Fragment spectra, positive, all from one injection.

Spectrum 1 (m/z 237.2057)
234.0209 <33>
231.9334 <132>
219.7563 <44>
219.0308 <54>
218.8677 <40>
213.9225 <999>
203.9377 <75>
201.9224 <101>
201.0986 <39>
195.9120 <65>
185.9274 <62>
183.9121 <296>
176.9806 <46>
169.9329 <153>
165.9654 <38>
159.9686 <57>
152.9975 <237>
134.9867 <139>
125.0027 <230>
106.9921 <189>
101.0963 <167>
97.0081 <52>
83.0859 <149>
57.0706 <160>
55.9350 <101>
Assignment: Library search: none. No formula scored well. RT = 319 s

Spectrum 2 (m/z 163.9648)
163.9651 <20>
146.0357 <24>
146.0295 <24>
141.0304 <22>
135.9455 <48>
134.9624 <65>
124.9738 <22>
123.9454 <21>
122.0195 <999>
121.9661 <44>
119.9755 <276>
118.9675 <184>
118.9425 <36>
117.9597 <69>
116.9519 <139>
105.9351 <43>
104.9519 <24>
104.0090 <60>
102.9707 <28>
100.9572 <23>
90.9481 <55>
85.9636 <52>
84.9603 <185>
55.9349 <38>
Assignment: Reads as inorganic or metal-containing ion. RT = 319 s

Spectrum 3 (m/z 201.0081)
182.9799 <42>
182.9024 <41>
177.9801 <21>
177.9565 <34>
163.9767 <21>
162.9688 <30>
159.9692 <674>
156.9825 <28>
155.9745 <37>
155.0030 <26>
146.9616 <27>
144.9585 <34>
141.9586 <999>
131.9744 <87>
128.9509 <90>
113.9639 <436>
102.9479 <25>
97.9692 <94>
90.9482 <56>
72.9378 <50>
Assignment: Reads as inorganic or metal-containing ion. RT = 319 s

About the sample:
Mass spectrometer: Q Exactive
Method: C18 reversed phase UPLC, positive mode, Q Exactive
Run type: blank
Data set: Massive Cotton pos gutcontent faeces
MassIVE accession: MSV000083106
